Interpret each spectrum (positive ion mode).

spec = Spectrum(SpectrumId=1, ParentMz=486.1547, CollisionEnergy=27.5, MZ=[486.1551, 334.1073, 319.0839, 456.1071, 470.1242, 442.1277, 306.0760, 320.0925, 428.1119, 471.1270, 334.0712, 333.0638, 318.0769, 410.1027, 304.0615, 336.0862, 454.1282, 290.0818, 291.0895, 278.0827, 412.1183], h=[100, 70, 29, 26, 15, 12, 11, 10, 9, 8, 7, 6, 6, 5, 4, 4, 4, 4, 4, 3, 3], ion=["precursor", "C20H16NO4+", "C19H13NO4+•", "C26H18NO7+ (loss of C2H6)", "C27H20NO7+ (loss of CH4)", "C26H20NO6+ (loss of C2H4O)", "C18H12NO4+", "C19H14NO4+", "C25H18NO6+ (loss of C3H6O)", "", "C19H12NO5+", "", "C19H12NO4+", "C25H16NO5+ (loss of C3H8O2)", "C18H10NO4+", "C19H14NO5+", "C27H20NO6+ (loss of CH4O)", "C18H12NO3+", "", "", "C25H18NO5+ (loss of C3H6O2)"])
Assignment: Likely formula C28H24NO7 ([M]+, ion C28H24NO7+). Estimated probability 0.73.

spec = Spectrum(SpectrumId=2, ParentMz=486.1544, CollisionEnergy=27.5, MZ=[306.0759, 486.1550, 278.0811, 304.0965, 307.0842, 468.1430], h=[100, 87, 70, 27, 25, 12], ion=["C18H12NO4+", "precursor", "C17H12NO3+", "C19H14NO3+", "C18H13NO4+•", "C28H22NO6+ (loss of H2O)"])
Assignment: Tentative composition C28H24NO7+. Estimated probability 0.79.

spec = Spectrum(SpectrumId=3, ParentMz=486.1545, CollisionEnergy=27.5, MZ=[306.0759, 486.1546, 278.0809, 307.0840, 304.0972, 324.0873], h=[100, 75, 60, 10, 8, 4], ion=["C18H12NO4+", "precursor", "C17H12NO3+", "", "C19H14NO3+", "C18H14NO5+"])
Assignment: Tentative composition C28H24NO7+. Estimated probability 0.79.

spec = Spectrum(SpectrumId=4, ParentMz=486.1536, CollisionEnergy=27.5, MZ=[306.0758, 486.1537, 278.0809, 336.1226, 307.0835, 304.0963, 320.0903, 468.1453], h=[100, 72, 59, 41, 10, 8, 5, 5], ion=["C18H12NO4+", "precursor", "C17H12NO3+", "C20H18NO4+", "C18H13NO4+•", "C19H14NO3+", "", "C28H22NO6+ (loss of H2O)"])
Assignment: Tentative composition C28H24NO7+. Estimated probability 0.79.

spec = Spectrum(SpectrumId=5, ParentMz=486.1545, CollisionEnergy=27.5, MZ=[306.0759, 486.1546, 278.0811, 307.0838, 304.0967, 468.1449], h=[100, 84, 66, 10, 9, 5], ion=["C18H12NO4+", "precursor", "C17H12NO3+", "", "C19H14NO3+", "C28H22NO6+ (loss of H2O)"])
Assignment: Tentative composition C28H24NO7+. Estimated probability 0.79.

spec = Spectrum(SpectrumId=6, ParentMz=486.1551, CollisionEnergy=27.5, MZ=[336.1228, 486.1523, 320.0917, 306.0761, 278.0811, 321.0995], h=[100, 16, 10, 9, 6, 5], ion=["C20H18NO4+", "precursor", "C19H14NO4+", "C18H12NO4+", "C17H12NO3+", ""])
Assignment: Tentative composition C28H24NO7+. Estimated probability 0.51.

spec = Spectrum(SpectrumId=7, ParentMz=486.1548, CollisionEnergy=27.5, MZ=[486.1547, 306.0760, 278.0811, 336.1231, 320.0916, 442.1288, 412.1194, 456.1042, 470.1230, 471.1314], h=[100, 89, 54, 25, 7, 7, 6, 5, 4, 4], ion=["precursor", "C18H12NO4+", "C17H12NO3+", "C20H18NO4+", "C19H14NO4+", "C26H20NO6+ (loss of C2H4O)", "C25H18NO5+ (loss of C3H6O2)", "", "C27H20NO7+ (loss of CH4)", ""])
Assignment: Tentative composition C28H24NO7+. Estimated probability 0.79.

spec = Spectrum(SpectrumId=8, ParentMz=486.1548, CollisionEnergy=27.5, MZ=[336.1231, 486.1539, 456.1076, 321.0996, 470.1241, 320.0922, 442.1282, 471.1308, 292.0965, 454.1321, 428.1115, 318.0764, 306.0755], h=[100, 79, 40, 27, 24, 19, 17, 14, 11, 7, 6, 5, 5], ion=["C20H18NO4+", "precursor", "C26H18NO7+ (loss of C2H6)", "C19H15NO4+•", "C27H20NO7+ (loss of CH4)", "C19H14NO4+", "C26H20NO6+ (loss of C2H4O)", "C27H21NO7+•", "C18H14NO3+", "", "C25H18NO6+ (loss of C3H6O)", "C19H12NO4+", "C18H12NO4+"])
Assignment: Tentative composition C28H24NO7+. Estimated probability 0.51.

spec = Spectrum(SpectrumId=9, ParentMz=486.1548, CollisionEnergy=27.5, MZ=[336.1231, 486.1539, 456.1076, 321.0996, 470.1241, 320.0922, 442.1282, 471.1308, 292.0965, 454.1321, 428.1115, 318.0764, 306.0755], h=[100, 79, 40, 27, 24, 19, 17, 14, 11, 7, 6, 5, 5], ion=["C20H18NO4+", "precursor", "C26H18NO7+ (loss of C2H6)", "C19H15NO4+•", "C27H20NO7+ (loss of CH4)", "C19H14NO4+", "C26H20NO6+ (loss of C2H4O)", "C27H21NO7+•", "C18H14NO3+", "", "C25H18NO6+ (loss of C3H6O)", "C19H12NO4+", "C18H12NO4+"])
Assignment: Tentative composition C28H24NO7+. Estimated probability 0.51.

spec = Spectrum(SpectrumId=10, ParentMz=486.1908, CollisionEnergy=27.5, MZ=[486.1909, 470.1602, 458.1950, 442.1649, 415.1413, 424.1542, 471.1693, 452.1483, 444.1425, 281.0810, 334.1086, 336.1229, 386.1000], h=[100, 15, 7, 6, 3, 2, 2, 2, 1, 1, 1, 1, 1], ion=["precursor", "C28H24NO6+ (loss of CH4)", "C28H28NO5+ (loss of CO)", "C27H24NO5+ (loss of C2H4O)", "C25H21NO5+•", "C27H22NO4+ (loss of C2H6O2)", "C28H25NO6+•", "C28H22NO5+ (loss of CH6O)", "", "C17H13O4+", "C20H16NO4+", "C20H18NO4+", ""])
Assignment: Tentative composition C29H28NO6+. Estimated probability 0.85.
Structure candidates, most likely first: COc1ccc(-c2c(O)c(-c3ccccc3)c(=O)n3c2-c2cc(OC)c(OC)cc2CC3)cc1OC as [M+H]+: 13% | COc1cc(OC)cc(-c2oc(=O)c3cc(OC)c(OC)cc3c2C#Cc2ccc(N(C)C)cc2)c1 as [M+H]+: 4% | COc1ccc2c(CCCOc3ccc(O)cc3)c3[n+](cc2c1OC)CCc1cc2c(cc1-3)OCO2 as [M]+: 3% | none of these: 80%

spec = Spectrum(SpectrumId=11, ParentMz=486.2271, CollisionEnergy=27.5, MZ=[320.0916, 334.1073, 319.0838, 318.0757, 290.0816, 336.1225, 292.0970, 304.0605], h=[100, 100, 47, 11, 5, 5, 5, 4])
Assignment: Candidate ion formulas, none certain: C30H32NO5+ (score 0.83, explains 100%). Top candidate: [M+H]+ of C30H31NO5. Assuming C30H32NO5+: peaks explained: 336.1225 C20H18NO4+, 334.1073 C20H16NO4+, 320.0916 C19H14NO4+, 318.0757 C19H12NO4+, 304.0605 C18H10NO4+, 292.0970 C18H14NO3+, 290.0816 C18H12NO3+.

spec = Spectrum(SpectrumId=12, ParentMz=486.3214, CollisionEnergy=27.5, MZ=[329.1749, 451.2840, 109.1016, 269.1541, 67.0550, 227.1069, 201.0914, 367.1903, 69.0707, 297.1482, 253.1218, 123.1172, 395.2212, 81.0704, 313.1440, 95.0860, 213.0915, 225.0906, 255.1388, 187.0753, 381.2072, 281.1190, 83.0862, 93.0704, 299.1295, 239.1069, 55.0552, 255.1007, 281.1521, 57.0709, 279.1381, 337.1804, 341.1749, 107.0862, 295.1353, 241.1221], h=[100, 91, 90, 65, 34, 30, 30, 28, 28, 23, 23, 21, 21, 21, 19, 19, 11, 11, 11, 10, 10, 10, 10, 9, 9, 9, 9, 9, 9, 9, 8, 8, 8, 8, 8, 7], ion=["C20H25O4+", "C29H39O4+ (loss of H2O + NH3)", "C8H13+", "C18H21O2+", "C5H7+", "C15H15O2+", "C13H13O2+", "", "C5H9+", "C19H21O3+", "C17H17O2+", "C9H15+", "", "C6H9+", "C19H21O4+", "C7H11+", "C14H13O2+", "C15H13O2+", "C17H19O2+", "C12H11O2+", "", "", "C6H11+", "C7H9+", "", "C16H15O2+", "C4H7+", "C16H15O3+", "", "", "", "", "C21H25O4+", "C8H11+", "", "C16H17O2+"])
Assignment: Tentative composition C29H44NO5+. Estimated probability 0.83.

spec = Spectrum(SpectrumId=13, ParentMz=487.1806, CollisionEnergy=27.5, MZ=[99.0445, 117.0548, 81.0342, 207.0652, 167.0705, 177.0549, 85.0291, 175.0390, 227.0905, 97.0290, 53.0395, 69.0344], h=[100, 10, 10, 9, 8, 7, 7, 7, 6, 5, 5, 5], ion=["C5H7O2+", "C5H9O3+", "C5H5O+", "C11H11O4+", "C9H11O3+", "C10H9O3+", "C4H5O2+", "C10H7O3+", "", "C5H5O2+", "C4H5+", "C4H5O+"])
Assignment: Tentative composition C22H31O12+. Estimated probability 0.90.

spec = Spectrum(SpectrumId=14, ParentMz=487.4102, CollisionEnergy=27.5, MZ=[487.4103, 242.1748, 198.1488, 135.1169, 152.1433, 224.1643, 153.1274, 69.0707, 225.1484, 170.1539, 97.0654, 107.0858, 93.0703, 81.0705, 83.0861, 180.1380, 163.1118], h=[100, 83, 31, 25, 20, 14, 14, 9, 8, 7, 6, 5, 5, 4, 4, 4, 4], ion=["precursor", "C13H24NO3+", "C11H20NO2+", "C10H15+", "C10H18N+", "C13H22NO2+", "C10H17O+", "C5H9+", "C13H21O3+", "C10H20NO+", "C6H9O+", "C8H11+", "C7H9+", "C6H9+", "C6H11+", "C11H18NO+", "C11H15O+"])
Assignment: Tentative composition C27H55N2O5+. Estimated probability 0.82.

spec = Spectrum(SpectrumId=15, ParentMz=487.4106, CollisionEnergy=27.5, MZ=[487.4109, 242.1750, 198.1487, 135.1170, 152.1435, 153.1278, 69.0709, 224.1642, 107.0862, 93.0705, 225.1484, 97.0652, 95.0863, 81.0706, 170.1547], h=[100, 88, 34, 26, 19, 11, 10, 10, 9, 7, 7, 6, 6, 6, 6], ion=["precursor", "C13H24NO3+", "C11H20NO2+", "C10H15+", "C10H18N+", "C10H17O+", "C5H9+", "C13H22NO2+", "C8H11+", "C7H9+", "C13H21O3+", "C6H9O+", "C7H11+", "C6H9+", "C10H20NO+"])
Assignment: Tentative composition C27H55N2O5+. Estimated probability 0.82.

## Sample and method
Study organism: Coptis chinensis
Mass spectrometer: Q Exactive
Dataset: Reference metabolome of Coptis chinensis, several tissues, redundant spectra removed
